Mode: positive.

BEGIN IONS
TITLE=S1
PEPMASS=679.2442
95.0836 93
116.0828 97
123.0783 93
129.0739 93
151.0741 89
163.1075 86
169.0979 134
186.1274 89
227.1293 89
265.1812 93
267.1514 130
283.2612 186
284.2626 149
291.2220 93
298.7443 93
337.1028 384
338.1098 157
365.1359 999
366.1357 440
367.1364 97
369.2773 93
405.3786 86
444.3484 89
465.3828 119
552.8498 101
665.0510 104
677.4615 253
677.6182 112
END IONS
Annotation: Best ion formula, uncertain: C35H35N8O5S+. (p = 0.58). Eluted at 517 s.
Possible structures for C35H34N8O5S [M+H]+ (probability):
- [C-]#[N+]C(=Cc1cc2c(s1)-c1ccc(N(C)CCOC(=O)NCc3ccc(COc4nc(N)nc5nc[nH]c45)cc3)cc1C2(C)C)C(=O)OC (21%)
- COC(=O)C(C#N)=Cc1cc2c(s1)-c1ccc(N(C)CCOC(=O)NCc3ccc(COc4nc(N)nc5nc[nH]c45)cc3)cc1C2(C)C (9%)
- other (70%)
Peaks:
- 186.1274 = C13H16N+
- 163.1075 = C6H15N2O3+
- 129.0739 = C7H13S+
- 95.0836 = C7H11+

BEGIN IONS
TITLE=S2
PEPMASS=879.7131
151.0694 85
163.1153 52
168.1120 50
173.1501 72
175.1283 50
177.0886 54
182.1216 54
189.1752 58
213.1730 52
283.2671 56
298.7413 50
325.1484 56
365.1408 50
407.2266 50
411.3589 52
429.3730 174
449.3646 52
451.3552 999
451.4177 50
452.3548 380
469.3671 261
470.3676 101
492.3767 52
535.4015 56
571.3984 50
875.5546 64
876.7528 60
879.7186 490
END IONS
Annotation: Best ion formula, uncertain: C58H96NaO4+. This scan alone may not settle the call. (p = 0.83). Eluted at 518 s.
Possible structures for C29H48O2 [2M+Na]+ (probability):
- CCC(CCC(C)C1CCC2C3C(=O)C=C4CC(O)CCC4(C)C3CCC12C)C(C)C (20%)
- 6alpha-hydroxystigmast-4-en-3-one, CCC(CCC(C)C1CCC2C3CC(O)C4=CC(=O)CCC4(C)C3CCC12C)C(C)C (13%)
- CC(C)CCCC(C)C1CCC2(C)C3=C(CCC12C)C1(C)CCC(O)C(C)C1CC3=O (3%)
- other (64%)
Peaks:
- 879.7186 = precursor
- 449.3646 = C28H49O4+

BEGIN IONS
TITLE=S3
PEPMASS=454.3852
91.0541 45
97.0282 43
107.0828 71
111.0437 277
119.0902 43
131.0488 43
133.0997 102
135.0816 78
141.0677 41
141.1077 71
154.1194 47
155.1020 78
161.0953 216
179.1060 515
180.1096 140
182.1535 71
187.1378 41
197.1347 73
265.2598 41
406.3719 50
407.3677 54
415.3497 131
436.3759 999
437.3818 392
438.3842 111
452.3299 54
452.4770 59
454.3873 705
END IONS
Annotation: Best ion formula, uncertain: C27H52NO4+. This scan alone may not settle the call. (p = 0.70). Eluted at 520 s.
Peaks:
- 454.3873 = precursor
- 436.3759 = C27H50NO3+ (loss of H2O)
- 182.1535 = C11H20NO+
- 179.1060 = C11H15O2+
- 161.0953 = C11H13O+
- 141.0677 = C11H9+
- 135.0816 = C9H11O+
- 133.0997 = C10H13+
- 131.0488 = C9H7O+
- 111.0437 = C6H7O2+
- 97.0282 = C5H5O2+
- 91.0541 = C7H7+

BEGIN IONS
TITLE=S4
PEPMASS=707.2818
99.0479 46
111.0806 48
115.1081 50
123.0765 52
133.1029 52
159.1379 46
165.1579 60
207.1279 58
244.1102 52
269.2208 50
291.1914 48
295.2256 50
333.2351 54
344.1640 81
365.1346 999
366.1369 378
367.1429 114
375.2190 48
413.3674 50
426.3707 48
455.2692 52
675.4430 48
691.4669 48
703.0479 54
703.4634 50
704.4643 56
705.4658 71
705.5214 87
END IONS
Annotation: Likely Di(propylene glycol) dibenzoate, CC(COCC(C)OC(=O)c1ccccc1)OC(=O)c1ccccc1 or a close isomer (C20H22O5, [2M+Na]+). Likely class: Benzene and substituted derivatives. This ion alone may not settle the call. (p = 0.82). Eluted at 520 s.
Peaks:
- 159.1379 = C9H19O2+
- 123.0765 = C6H12NaO+
- 111.0806 = C7H11O+

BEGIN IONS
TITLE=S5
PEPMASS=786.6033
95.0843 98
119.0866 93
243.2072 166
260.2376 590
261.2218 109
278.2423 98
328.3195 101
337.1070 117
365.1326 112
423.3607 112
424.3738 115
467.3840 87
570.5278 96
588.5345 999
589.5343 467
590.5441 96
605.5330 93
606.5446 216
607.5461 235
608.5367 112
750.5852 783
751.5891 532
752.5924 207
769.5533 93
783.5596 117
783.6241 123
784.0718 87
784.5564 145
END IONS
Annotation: Tentatively the lipid HexCer 38:2;O4 (C44H83NO10, [M+H]+). (p = 0.58). Eluted at 521 s.
Peaks:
- 750.5852 = C44H80NO8+ (loss of 2 H2O)
- 608.5367 = C41H70NO2+ (loss of C3H14O8)
- 607.5461 = C42H71O2+ (loss of C2H13NO8)
- 606.5446 = C38H72NO4+ (loss of C6H12O6)
- 590.5441 = C38H72NO3+ (loss of C6H12O7)
- 588.5345 = C38H70NO3+ (loss of C6H14O7)
- 424.3738 = C26H50NO3+
- 423.3607 = C30H47O+
- 328.3195 = C20H42NO2+
- 261.2218 = C18H29O+
- 260.2376 = C18H30N+
- 243.2072 = C18H27+
- 119.0866 = C9H11+
- 95.0843 = C7H11+

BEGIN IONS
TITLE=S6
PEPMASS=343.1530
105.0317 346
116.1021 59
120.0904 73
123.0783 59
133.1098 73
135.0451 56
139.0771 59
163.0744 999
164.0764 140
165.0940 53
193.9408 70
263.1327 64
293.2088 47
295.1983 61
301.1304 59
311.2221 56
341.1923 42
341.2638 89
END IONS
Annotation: [M+H]+ of C20H22O5; best candidate, uncertain: Di(propylene glycol) dibenzoate, CC(COCC(C)OC(=O)c1ccccc1)OC(=O)c1ccccc1. This scan alone may not settle the call. (p = 0.69). Eluted at 525 s.
Possible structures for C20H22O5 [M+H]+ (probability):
- Di(propylene glycol) dibenzoate, CC(COCC(C)OC(=O)c1ccccc1)OC(=O)c1ccccc1 (69%)
- 3-(3-benzoyloxypropoxy)propyl benzoate, O=C(OCCCOCCCOC(=O)c1ccccc1)c1ccccc1 (8%)
- 2-(2-benzoyloxypropoxy)propyl benzoate, CC(COC(=O)c1ccccc1)OCC(C)OC(=O)c1ccccc1 (5%)
- other (18%)
Peaks:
- 163.0744 = C10H11O2+ (loss of C10H12O3)
- 135.0451 = C8H7O2+
- 123.0783 = C8H11O+
- 105.0317 = C7H5O+

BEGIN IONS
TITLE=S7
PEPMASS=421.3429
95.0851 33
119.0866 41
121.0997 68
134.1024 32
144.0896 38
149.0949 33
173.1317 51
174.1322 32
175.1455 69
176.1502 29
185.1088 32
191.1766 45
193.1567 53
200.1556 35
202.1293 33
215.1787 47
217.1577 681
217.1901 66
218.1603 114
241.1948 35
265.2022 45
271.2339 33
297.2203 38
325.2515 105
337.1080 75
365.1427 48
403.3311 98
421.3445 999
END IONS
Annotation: Best ion formula, uncertain: C30H45O+. This scan alone may not settle the call. (p = 0.72). Eluted at 526 s.
Peaks:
- 421.3445 = precursor
- 403.3311 = C30H43+ (loss of H2O)
- 325.2515 = C23H33O+ (loss of C7H12)
- 297.2203 = C21H29O+ (loss of C9H16)
- 241.1948 = C18H25+ (loss of C12H20O)
- 217.1577 = C15H21O+
- 215.1787 = C16H23+
- 193.1567 = C13H21O+
- 191.1766 = C14H23+
- 175.1455 = C13H19+
- 173.1317 = C13H17+
- 149.0949 = C10H13O+
- 121.0997 = C9H13+
- 119.0866 = C9H11+
- 95.0851 = C7H11+

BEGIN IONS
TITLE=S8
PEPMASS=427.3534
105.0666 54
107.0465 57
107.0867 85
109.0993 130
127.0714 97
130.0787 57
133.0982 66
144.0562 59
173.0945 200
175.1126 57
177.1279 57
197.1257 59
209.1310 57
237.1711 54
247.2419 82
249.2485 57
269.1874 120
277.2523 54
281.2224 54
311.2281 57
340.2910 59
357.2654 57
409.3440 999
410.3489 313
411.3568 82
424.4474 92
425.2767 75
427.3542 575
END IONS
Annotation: Best ion formula, uncertain: C29H47O2+. This scan alone may not settle the call. (p = 0.82). Eluted at 529 s.
Peaks:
- 409.3440 = C29H45O+ (loss of H2O)
- 281.2224 = C21H29+ (loss of C8H18O2)
- 277.2523 = C19H33O+ (loss of C10H14O)
- 269.1874 = C19H25O+ (loss of C10H22O)
- 247.2419 = C18H31+ (loss of C11H16O2)
- 209.1310 = C16H17+
- 177.1279 = C12H17O+
- 175.1126 = C12H15O+
- 173.0945 = C12H13O+
- 109.0993 = C8H13+
- 107.0867 = C8H11+

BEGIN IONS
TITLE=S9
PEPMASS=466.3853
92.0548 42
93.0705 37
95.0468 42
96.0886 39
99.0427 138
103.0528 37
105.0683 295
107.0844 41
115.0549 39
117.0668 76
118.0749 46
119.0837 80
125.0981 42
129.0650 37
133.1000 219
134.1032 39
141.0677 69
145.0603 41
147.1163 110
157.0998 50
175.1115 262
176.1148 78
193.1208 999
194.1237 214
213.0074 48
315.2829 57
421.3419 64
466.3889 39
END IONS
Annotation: Best ion formula, uncertain: C28H52NO4+. This scan alone may not settle the call. (p = 0.66). Eluted at 532 s.
Peaks:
- 466.3889 = precursor
- 193.1208 = C12H17O2+
- 175.1115 = C12H15O+
- 157.0998 = C12H13+
- 147.1163 = C11H15+
- 141.0677 = C11H9+
- 133.1000 = C10H13+
- 119.0837 = C9H11+
- 107.0844 = C8H11+
- 105.0683 = C8H9+
- 99.0427 = C5H7O2+
- 95.0468 = C6H7O+

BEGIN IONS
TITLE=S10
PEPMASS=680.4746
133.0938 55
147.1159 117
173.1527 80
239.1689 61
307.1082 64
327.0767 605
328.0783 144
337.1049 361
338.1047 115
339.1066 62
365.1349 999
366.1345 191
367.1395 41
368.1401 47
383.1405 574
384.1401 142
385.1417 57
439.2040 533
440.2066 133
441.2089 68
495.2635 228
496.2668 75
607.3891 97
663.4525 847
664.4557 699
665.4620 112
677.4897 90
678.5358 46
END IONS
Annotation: Best ion formula, uncertain: C42H67NO4P+. This scan alone may not settle the call. (p = 0.73). Eluted at 533 s.
Peaks:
- 663.4525 = C42H64O4P+ (loss of NH3)
- 607.3891 = C38H56O4P+ (loss of C4H11N)
- 495.2635 = C30H40O4P+ (loss of C12H27N)
- 439.2040 = C26H32O4P+
- 383.1405 = C22H24O4P+
- 147.1159 = C11H15+

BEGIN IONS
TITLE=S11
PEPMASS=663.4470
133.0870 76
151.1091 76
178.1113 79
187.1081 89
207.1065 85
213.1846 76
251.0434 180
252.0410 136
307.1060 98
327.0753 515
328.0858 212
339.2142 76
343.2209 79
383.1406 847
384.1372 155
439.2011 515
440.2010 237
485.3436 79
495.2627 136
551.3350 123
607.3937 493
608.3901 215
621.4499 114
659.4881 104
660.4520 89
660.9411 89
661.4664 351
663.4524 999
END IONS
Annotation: Best ion formula, uncertain: C42H64O4P+. This scan alone may not settle the call. (p = 0.82). Eluted at 534 s.
Possible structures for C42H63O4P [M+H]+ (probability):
- Tris(2,4-di-tert-butylphenyl)phosphate, CC(C)(C)c1ccc(OP(=O)(Oc2ccc(C(C)(C)C)cc2C(C)(C)C)Oc2ccc(C(C)(C)C)cc2C(C)(C)C)c(C(C)(C)C)c1 (10%)
- tris[4-(2-methylheptan-2-yl)phenyl] phosphate, CCCCCC(C)(C)c1ccc(OP(=O)(Oc2ccc(C(C)(C)CCCCC)cc2)Oc2ccc(C(C)(C)CCCCC)cc2)cc1 (3%)
- other (87%)
Peaks:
- 663.4524 = precursor
- 607.3937 = C38H56O4P+ (loss of C4H8)
- 495.2627 = C30H40O4P+ (loss of C12H24)
- 439.2011 = C26H32O4P+
- 383.1406 = C22H24O4P+
- 307.1060 = C16H20O4P+
- 251.0434 = C12H12O4P+
- 151.1091 = C10H15O+

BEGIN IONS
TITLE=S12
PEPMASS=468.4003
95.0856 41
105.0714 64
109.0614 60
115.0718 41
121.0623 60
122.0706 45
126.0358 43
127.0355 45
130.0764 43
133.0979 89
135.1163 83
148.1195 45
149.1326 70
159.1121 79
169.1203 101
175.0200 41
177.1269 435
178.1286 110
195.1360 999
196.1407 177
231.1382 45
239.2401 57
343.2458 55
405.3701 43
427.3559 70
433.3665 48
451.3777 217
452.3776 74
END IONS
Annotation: Best ion formula, uncertain: C28H54NO4+. This scan alone may not settle the call. (p = 0.71). Eluted at 540 s.
Peaks:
- 451.3777 = C28H51O4+ (loss of NH3)
- 433.3665 = C28H49O3+ (loss of H2O + NH3)
- 405.3701 = C27H49O2+ (loss of CH5NO2)
- 231.1382 = C15H19O2+
- 195.1360 = C12H19O2+
- 177.1269 = C12H17O+
- 169.1203 = C10H17O2+
- 149.1326 = C11H17+
- 135.1163 = C10H15+
- 121.0623 = C8H9O+
- 95.0856 = C7H11+

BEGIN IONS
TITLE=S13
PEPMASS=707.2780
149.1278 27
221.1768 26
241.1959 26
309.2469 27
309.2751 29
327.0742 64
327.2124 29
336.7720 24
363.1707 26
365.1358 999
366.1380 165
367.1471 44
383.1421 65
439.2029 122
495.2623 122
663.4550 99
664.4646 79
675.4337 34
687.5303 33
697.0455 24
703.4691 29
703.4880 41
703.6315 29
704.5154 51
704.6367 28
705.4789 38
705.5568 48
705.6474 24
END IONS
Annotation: [2M+Na]+ of C20H22O5; best candidate, uncertain: Di(propylene glycol) dibenzoate, CC(COCC(C)OC(=O)c1ccccc1)OC(=O)c1ccccc1. Likely class: Benzene and substituted derivatives. This ion alone may not settle the call. (p = 0.58). Eluted at 541 s.
Peaks:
- 327.0742 = C23H12NaO+

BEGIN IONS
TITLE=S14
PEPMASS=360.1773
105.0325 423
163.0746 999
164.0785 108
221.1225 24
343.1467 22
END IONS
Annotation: Likely Di(propylene glycol) dibenzoate, CC(COCC(C)OC(=O)c1ccccc1)OC(=O)c1ccccc1 or a close isomer (C20H22O5, [M+NH4]+). Likely class: Benzene and substituted derivatives. (p = 0.83). Eluted at 543 s.
Possible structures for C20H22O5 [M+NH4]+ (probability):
- Di(propylene glycol) dibenzoate, CC(COCC(C)OC(=O)c1ccccc1)OC(=O)c1ccccc1 (34%)
- 2-(2-benzoyloxypropoxy)propyl benzoate, CC(COC(=O)c1ccccc1)OCC(C)OC(=O)c1ccccc1 (14%)
- 2-(1-benzoyloxypropan-2-yloxy)propyl benzoate, CC(COC(=O)c1ccccc1)OC(C)COC(=O)c1ccccc1 (6%)
- 3-(3-benzoyloxypropoxy)propyl benzoate, O=C(OCCCOCCCOC(=O)c1ccccc1)c1ccccc1 (4%)
- other (42%)
Peaks:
- 163.0746 = C10H11O2+ (loss of C10H15NO3)
- 105.0325 = C7H5O+

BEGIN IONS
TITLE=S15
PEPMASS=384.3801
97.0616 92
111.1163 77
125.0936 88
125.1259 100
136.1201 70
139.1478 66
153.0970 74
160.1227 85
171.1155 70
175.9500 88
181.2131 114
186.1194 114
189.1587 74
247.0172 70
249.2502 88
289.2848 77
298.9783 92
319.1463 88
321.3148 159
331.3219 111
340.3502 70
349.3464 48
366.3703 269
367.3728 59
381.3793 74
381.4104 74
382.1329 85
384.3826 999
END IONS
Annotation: Best ion formula, uncertain: C24H50NO2+. This scan alone may not settle the call. Eluted at 543 s.

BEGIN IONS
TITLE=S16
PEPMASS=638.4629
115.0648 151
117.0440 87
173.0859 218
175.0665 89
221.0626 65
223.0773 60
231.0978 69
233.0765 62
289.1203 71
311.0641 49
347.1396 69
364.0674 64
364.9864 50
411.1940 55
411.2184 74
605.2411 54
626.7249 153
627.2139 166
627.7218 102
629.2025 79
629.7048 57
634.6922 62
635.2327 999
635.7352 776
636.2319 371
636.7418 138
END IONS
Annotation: Best ion formula, uncertain: C34H65NNaO8+. This ion alone may not settle the call. Much of the strong signal is not assigned to this ion. Eluted at 545 s.

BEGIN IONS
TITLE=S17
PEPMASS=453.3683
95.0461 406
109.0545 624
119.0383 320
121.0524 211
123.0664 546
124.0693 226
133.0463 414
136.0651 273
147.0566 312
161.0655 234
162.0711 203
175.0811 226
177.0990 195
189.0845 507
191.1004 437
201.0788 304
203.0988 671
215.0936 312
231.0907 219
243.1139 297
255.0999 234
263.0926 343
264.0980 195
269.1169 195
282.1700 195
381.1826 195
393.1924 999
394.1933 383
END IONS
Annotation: Best ion formula, uncertain: C31H49O2+. This scan alone may not settle the call. Much of the strong signal is not assigned to this ion. Eluted at 546 s.

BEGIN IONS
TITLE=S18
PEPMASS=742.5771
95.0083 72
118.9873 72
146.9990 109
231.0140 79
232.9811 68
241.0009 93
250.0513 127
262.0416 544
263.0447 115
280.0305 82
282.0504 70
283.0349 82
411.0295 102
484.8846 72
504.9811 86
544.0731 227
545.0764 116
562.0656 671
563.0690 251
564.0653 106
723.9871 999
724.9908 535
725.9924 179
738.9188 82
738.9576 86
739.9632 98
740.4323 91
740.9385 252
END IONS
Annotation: Best ion formula, uncertain: C42H80NO9+. This scan alone may not settle the call. Much of the strong signal is not assigned to this ion. Eluted at 551 s.

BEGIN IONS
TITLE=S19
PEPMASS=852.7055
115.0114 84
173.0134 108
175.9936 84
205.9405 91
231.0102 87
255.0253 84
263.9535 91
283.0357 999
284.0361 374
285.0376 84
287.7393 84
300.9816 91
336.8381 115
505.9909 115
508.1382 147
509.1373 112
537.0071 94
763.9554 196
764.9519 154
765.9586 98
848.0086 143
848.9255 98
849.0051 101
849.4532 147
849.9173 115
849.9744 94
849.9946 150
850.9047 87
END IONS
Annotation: Best ion formula, uncertain: C54H94NO6+. This scan alone may not settle the call. Eluted at 551 s.

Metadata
Organism: Homo sapiens
Acquired on: maXis
Preparation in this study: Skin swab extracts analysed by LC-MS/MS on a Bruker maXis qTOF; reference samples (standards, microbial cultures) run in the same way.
Sample metadata: material: skin swab
Study: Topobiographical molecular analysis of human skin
